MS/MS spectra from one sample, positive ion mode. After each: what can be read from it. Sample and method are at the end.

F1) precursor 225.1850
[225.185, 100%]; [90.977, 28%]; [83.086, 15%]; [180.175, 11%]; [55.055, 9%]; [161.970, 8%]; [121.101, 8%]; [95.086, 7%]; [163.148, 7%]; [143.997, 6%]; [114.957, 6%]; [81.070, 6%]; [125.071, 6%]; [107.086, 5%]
Best ion formula, uncertain: C14H25O2+. Confidence 0.53. tR 287 s.
Assigned peaks: 55.055: C4H7+; 81.070: C6H9+; 83.086: C6H11+; 95.086: C7H11+; 107.086: C8H11+; 121.101: C9H13+; 163.148: C12H19+ loss of C2H6O2; 225.185: precursor

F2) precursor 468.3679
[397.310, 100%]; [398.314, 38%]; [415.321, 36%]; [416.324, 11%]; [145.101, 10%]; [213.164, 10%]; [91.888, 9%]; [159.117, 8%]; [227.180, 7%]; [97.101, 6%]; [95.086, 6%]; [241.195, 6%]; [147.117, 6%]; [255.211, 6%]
[M+NH4]+ of C27H46O5, probably trihydroxycholestanoic acid, CC(CCCC(C)C1CCC2C3C(O)CC4CC(O)CCC4(C)C3CC(O)C12C)C(=O)O. Class: Steroids and steroid derivatives. Confidence 0.77. tR 298 s.
Chance of each structure for C27H46O5 [M+NH4]+: trihydroxycholestanoic acid, CC(CCCC(C)C1CCC2C3C(O)CC4CC(O)CCC4(C)C3CC(O)C12C)C(=O)O, p=0.77; CC(CCCC(C)C1CC(O)C2C3C(O)CC4CC(O)CCC4(C)C3CCC12C)C(=O)O, p=0.03; not listed, p=0.20
Assigned peaks: 95.086: C7H11+; 97.101: C7H13+; 145.101: C11H13+; 147.117: C11H15+; 159.117: C12H15+; 213.164: C16H21+; 227.180: C17H23+; 241.195: C18H25+; 255.211: C19H27+; 397.310: C27H41O2+ loss of H9NO3; 415.321: C27H43O3+ loss of 2 H2O + NH3

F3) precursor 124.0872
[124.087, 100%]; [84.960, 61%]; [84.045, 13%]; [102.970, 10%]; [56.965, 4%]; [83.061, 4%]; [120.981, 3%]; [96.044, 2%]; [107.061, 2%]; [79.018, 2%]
Best ion formula, uncertain: C6H10N3+. The call may need more than this one scan. tR 300 s.

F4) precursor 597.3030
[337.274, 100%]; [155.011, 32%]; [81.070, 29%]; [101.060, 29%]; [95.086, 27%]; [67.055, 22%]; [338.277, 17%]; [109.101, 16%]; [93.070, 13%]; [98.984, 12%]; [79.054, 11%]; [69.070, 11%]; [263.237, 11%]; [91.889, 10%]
Tentatively the lipid LPI 18:2 (C27H49O12P, [M+H]+). Confidence 0.62. tR 308 s.
Assigned peaks: 67.055: C5H7+; 69.070: C5H9+; 79.054: C6H7+; 81.070: C6H9+; 93.070: C7H9+; 95.086: C7H11+; 98.984: H4O4P+; 101.060: C5H9O2+; 109.101: C8H13+; 155.011: C3H8O5P+; 263.237: C18H31O+; 337.274: C21H37O3+

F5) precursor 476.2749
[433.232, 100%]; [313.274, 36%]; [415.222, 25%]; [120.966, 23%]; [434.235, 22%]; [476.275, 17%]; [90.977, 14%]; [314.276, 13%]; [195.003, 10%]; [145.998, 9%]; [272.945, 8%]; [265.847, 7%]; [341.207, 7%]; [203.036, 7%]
Tentatively the lipid LPE 16:0 (C21H44NO7P, [M+Na]+). This scan alone may not settle the call. Confidence 0.69. tR 314 s.
Assigned peaks: 145.998: C2H6NNaO3P+; 195.003: C3H9NaO6P+; 313.274: C19H37O3+; 415.222: C19H37NaO6P+ loss of C2H7NO; 433.232: C19H39NaO7P+ loss of C2H5N; 476.275: precursor

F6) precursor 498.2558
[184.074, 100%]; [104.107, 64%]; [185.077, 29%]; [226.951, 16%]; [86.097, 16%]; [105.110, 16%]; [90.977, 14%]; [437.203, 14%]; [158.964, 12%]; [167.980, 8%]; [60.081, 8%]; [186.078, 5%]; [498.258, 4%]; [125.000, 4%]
By mass alone: 104.107 C5H14NO+, 86.097 C5H12N+, 60.081 C3H10N+. Often a marker: 104.107 (choline); isomers are possible. tR 315 s.

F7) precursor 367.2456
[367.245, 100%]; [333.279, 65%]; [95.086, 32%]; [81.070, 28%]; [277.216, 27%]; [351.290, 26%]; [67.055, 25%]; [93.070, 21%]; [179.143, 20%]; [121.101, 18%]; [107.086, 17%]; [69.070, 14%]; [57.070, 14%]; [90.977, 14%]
Best ion formula, uncertain: C19H36NaO5+. This ion alone may not settle the call. Confidence 0.58. tR 318 s.
Assigned peaks: 57.070: C4H9+; 67.055: C5H7+; 69.070: C5H9+; 81.070: C6H9+; 93.070: C7H9+; 95.086: C7H11+; 107.086: C8H11+; 121.101: C9H13+; 179.143: C12H19O+; 277.216: C18H29O2+ loss of CH7NaO3; 367.245: precursor

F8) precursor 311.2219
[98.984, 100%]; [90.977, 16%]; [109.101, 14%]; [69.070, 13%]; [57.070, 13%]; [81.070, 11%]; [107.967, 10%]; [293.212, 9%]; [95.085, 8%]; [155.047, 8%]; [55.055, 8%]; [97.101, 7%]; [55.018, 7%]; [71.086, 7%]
The ion is C18H31O4+. Some main peaks are unassigned, so the spectrum may be mixed. tR 319 s.
